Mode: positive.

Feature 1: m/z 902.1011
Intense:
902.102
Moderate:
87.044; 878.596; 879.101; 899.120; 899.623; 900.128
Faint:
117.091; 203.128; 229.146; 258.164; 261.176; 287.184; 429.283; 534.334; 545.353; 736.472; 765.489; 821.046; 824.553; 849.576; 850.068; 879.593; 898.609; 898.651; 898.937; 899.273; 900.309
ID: Low-mass fragments fit 117.091 C6H13O2+, 87.044 C4H7O2+. RT 9.5 min.

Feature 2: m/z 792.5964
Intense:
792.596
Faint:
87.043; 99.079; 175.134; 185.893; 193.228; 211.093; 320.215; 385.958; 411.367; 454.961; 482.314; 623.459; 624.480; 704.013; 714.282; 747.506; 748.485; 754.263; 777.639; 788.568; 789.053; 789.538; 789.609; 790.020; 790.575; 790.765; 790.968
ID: Ion formula probably C44H83NNaO9+. Another ion of the same compound would help confirm this. RT 9.7 min.

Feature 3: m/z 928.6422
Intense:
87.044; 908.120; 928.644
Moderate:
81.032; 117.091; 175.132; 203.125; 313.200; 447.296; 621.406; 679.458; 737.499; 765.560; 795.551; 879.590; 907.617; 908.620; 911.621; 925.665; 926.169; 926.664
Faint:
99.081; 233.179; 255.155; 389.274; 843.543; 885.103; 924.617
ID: Low-mass fragments fit 99.081 C6H11O+, 87.044 C4H7O2+. RT 9.7 min.

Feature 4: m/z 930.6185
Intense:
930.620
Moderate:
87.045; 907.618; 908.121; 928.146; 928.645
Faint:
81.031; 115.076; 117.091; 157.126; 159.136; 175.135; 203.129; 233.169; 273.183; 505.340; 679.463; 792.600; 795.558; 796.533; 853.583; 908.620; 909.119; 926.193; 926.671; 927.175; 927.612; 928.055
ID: Low-mass fragments fit 117.091 C6H13O2+, 115.076 C6H11O2+, 87.045 C4H7O2+. RT 9.7 min.

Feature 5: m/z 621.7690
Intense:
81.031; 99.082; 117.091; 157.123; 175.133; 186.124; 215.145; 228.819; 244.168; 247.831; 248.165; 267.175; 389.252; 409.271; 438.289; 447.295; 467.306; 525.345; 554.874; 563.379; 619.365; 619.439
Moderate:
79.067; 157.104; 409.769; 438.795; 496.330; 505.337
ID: Low-mass fragments fit 157.123 C9H17O2+, 117.091 C6H13O2+. RT 9.6 min.

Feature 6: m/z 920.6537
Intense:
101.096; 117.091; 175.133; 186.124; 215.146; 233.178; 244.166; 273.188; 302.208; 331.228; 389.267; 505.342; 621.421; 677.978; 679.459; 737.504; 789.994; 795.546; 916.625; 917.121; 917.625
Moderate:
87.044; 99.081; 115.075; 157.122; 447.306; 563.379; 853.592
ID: Low-mass fragments fit 117.091 C6H13O2+, 99.081 C6H11O+, 87.044 C4H7O2+. RT 9.5 min.

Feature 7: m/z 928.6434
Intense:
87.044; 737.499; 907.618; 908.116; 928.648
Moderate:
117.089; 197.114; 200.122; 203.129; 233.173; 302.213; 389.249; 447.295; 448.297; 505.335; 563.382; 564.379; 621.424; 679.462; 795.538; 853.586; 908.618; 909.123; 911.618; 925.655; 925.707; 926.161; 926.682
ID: Losses from the precursor: NH3 to 911.618. Low-mass fragments fit 87.044 C4H7O2+. RT 9.6 min.

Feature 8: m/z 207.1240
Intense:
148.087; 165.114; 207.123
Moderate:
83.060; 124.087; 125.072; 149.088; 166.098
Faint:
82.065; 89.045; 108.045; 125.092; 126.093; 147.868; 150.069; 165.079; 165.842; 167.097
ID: Likely formula C10H14N4O ([M+H]+, ion C10H15N4O+). RT 9.6 min.

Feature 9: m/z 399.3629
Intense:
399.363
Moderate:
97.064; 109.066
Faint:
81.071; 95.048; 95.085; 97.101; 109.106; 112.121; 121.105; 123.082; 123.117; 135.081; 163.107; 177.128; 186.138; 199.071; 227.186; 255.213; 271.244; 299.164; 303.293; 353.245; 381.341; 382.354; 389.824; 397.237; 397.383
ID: Ion formula probably C28H47O+. Class: Steroids and steroid derivatives. RT 9.6 min.
Chance of each structure for C28H46O [M+H]+: CCC(C)CCCC(C)C1CCC2C3CCC4=CC(=O)CCC4(C)C3CCC12C (21%); campest-4-en-3-one, CC(C)C(C)CCC(C)C1CCC2C3CCC4=CC(=O)CCC4(C)C3CCC12C (12%); CC(C)CCCC(C)C1CCC2C3C(C)CC4=CC(=O)CCC4(C)C3CCC12C (4%); CCC(CCCC(C)C)C1CCC2C3CCC4=CC(=O)CCC4(C)C3CCC12C (3%); none of these (60%)
Annotated peaks: 399.363 = C28H47O+ (precursor); 135.081 = C9H11O+; 123.117 = C9H15+; 109.066 = C7H9O+; 97.101 = C7H13+; 97.064 = C6H9O+; 95.085 = C7H11+; 95.048 = C6H7O+

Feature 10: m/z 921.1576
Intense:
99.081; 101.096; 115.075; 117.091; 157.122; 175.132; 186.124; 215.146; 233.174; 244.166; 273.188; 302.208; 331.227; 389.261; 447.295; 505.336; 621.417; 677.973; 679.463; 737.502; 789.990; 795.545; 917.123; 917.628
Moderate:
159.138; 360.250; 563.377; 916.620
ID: Low-mass fragments fit 159.138 C9H19O2+, 157.122 C9H17O2+, 99.081 C6H11O+. RT 9.5 min.

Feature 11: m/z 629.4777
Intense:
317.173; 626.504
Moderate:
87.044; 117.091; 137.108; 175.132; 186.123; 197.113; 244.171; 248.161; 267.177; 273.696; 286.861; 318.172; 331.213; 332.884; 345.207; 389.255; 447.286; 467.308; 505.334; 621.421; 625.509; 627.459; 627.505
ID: Low-mass fragments fit 137.108 C8H13N2+, 87.044 C4H7O2+. RT 9.6 min.

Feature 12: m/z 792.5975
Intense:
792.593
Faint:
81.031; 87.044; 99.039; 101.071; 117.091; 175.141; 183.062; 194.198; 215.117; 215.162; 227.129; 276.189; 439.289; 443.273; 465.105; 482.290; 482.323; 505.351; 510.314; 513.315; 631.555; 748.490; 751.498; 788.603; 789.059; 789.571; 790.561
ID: Ion formula probably C44H83NNaO9+. Another ion of the same compound would help confirm this. RT 9.6 min.

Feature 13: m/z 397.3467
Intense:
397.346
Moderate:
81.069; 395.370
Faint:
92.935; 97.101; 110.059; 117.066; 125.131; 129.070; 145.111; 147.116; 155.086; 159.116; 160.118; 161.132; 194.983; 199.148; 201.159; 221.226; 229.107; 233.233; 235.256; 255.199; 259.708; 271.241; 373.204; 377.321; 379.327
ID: Ion formula probably C28H45O+. RT 9.5 min.

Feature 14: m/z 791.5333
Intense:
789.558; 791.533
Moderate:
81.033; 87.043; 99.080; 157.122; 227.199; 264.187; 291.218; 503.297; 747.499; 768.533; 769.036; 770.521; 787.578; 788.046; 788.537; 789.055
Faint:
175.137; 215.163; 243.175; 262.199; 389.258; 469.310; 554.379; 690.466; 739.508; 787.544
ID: Low-mass fragments fit 87.043 C4H7O2+. RT 9.4 min.

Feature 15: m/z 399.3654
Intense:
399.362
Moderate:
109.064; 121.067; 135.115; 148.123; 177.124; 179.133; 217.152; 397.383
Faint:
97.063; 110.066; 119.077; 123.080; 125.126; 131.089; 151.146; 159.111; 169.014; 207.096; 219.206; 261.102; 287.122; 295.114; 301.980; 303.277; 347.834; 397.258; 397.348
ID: No confident match or formula. RT 9.6 min.

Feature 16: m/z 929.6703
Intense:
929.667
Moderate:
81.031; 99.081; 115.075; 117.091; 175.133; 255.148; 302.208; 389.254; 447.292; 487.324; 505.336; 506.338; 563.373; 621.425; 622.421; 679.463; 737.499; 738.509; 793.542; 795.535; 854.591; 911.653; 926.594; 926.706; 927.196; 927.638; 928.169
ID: Low-mass fragments fit 117.091 C6H13O2+, 99.081 C6H11O+. RT 9.5 min.

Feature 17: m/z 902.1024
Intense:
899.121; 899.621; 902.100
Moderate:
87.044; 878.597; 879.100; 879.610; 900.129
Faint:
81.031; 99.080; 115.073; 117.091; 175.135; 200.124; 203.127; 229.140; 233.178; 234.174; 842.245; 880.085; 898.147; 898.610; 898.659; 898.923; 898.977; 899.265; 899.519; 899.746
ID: Low-mass fragments fit 117.091 C6H13O2+, 87.044 C4H7O2+. RT 9.5 min.

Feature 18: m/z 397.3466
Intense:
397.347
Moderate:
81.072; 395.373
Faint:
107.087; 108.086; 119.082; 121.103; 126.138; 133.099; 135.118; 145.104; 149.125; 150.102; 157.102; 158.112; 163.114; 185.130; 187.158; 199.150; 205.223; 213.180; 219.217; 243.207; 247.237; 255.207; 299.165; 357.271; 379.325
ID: Ion formula probably C28H45O+. This scan alone may not settle the call. RT 9.5 min.

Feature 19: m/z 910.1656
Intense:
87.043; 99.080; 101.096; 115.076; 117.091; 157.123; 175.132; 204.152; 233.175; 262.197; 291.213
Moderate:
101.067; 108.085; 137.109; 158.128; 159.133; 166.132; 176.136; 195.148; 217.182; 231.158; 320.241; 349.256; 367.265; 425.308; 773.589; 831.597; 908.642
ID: Low-mass fragments fit 158.128 C7H16N3O+, 157.123 C9H17O2+, 117.091 C6H13O2+, 115.076 C6H11O2+. RT 9.6 min.

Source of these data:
Sample origin: Homo sapiens
Mass spectrometer: maXis
Material: feces
Project: Danone fermentation study
Accession: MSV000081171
